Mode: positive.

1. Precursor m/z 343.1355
'97.064': 4 "C6H9O+", '105.034': 4, '117.054': 3, '123.078': 4, '141.055': 3, '163.074': 3, '169.046': 19 "C6H10NaO4+", '181.045': 4 "C7H10NaO4+", '183.061': 100 "C7H12NaO4+", '184.065': 2, '185.078': 4, '191.053': 3, '199.057': 45 "C9H11O5+"
Annotation: Ion formula probably C14H24NaO8+. Confidence 0.75. Observed at 0.3 min.

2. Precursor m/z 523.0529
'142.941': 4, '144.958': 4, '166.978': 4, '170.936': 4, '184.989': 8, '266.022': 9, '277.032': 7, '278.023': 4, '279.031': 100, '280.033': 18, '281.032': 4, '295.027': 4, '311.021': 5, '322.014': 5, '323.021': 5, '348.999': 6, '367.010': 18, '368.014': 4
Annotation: Candidate ion formulas, none certain: C22H19O13S+, score 0.34. Observed at 0.6 min.

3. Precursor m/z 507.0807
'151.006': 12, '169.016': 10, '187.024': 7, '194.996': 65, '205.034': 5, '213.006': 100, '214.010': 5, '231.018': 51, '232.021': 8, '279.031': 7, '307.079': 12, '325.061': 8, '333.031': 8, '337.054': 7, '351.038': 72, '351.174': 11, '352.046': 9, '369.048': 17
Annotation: Candidate ion formulas, none certain: C20H19N4O10S+, score 0.15. Observed at 0.6 min.

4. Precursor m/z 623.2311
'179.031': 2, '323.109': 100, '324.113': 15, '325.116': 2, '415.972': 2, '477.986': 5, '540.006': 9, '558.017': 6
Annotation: Candidate ion formulas, none certain: C28H40NaO14+, score 0.17. Observed at 1.0 min.

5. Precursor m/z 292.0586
'111.043': 6, '119.034': 7 "C5H3N4+", '123.038': 3, '129.008': 3, '131.004': 3, '135.055': 3, '136.061': 100 "C5H6N5+", '137.063': 10, '157.004': 29 "C7H6ClO2+", '159.001': 14, '160.004': 4, '163.073': 5, '206.985': 3, '237.112': 6
Annotation: Ion formula probably C12H11ClN5O2+. Likely class: Imidazopyrimidines. Confidence 0.74. Observed at 1.3 min.

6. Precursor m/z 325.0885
'111.043': 7 "C6H7O2+", '117.070': 7, '139.018': 5, '151.037': 9 "C8H7O3+", '169.046': 100 "C6H10NaO4+", '170.047': 6, '179.030': 36 "C7H8NaO4+", '183.061': 5 "C7H12NaO4+", '185.128': 6, '191.065': 5, '213.013': 8, '213.130': 5, '217.047': 10 "C12H9O4+", '251.051': 5 "C10H12NaO6+ (C3H6O2 lost)", '277.140': 5, '323.108': 81, '325.091': 29
Annotation: C13H18NaO8+; most likely C13H18O8 as [M+Na]+. No structure assigned. Confidence 0.72. Observed at 2.2 min.

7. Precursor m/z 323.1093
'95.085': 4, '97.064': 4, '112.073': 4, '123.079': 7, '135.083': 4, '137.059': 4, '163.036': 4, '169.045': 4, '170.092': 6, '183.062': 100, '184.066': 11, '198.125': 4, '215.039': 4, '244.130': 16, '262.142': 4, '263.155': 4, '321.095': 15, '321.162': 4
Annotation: Unassigned. Observed at 2.4 min.

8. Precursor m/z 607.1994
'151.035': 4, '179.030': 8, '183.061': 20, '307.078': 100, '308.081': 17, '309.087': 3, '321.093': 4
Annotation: Candidate ion formulas, none certain: C27H36NaO14+, score 0.12. Observed at 2.4 min.

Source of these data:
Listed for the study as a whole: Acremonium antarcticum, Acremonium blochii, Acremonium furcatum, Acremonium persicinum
Mass spectrometer: impact HD
Preparation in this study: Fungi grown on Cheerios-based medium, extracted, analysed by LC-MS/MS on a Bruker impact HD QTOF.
Method: LC-MS/MS, Bruker impact HD
Medium: Cheerios-based medium
Title: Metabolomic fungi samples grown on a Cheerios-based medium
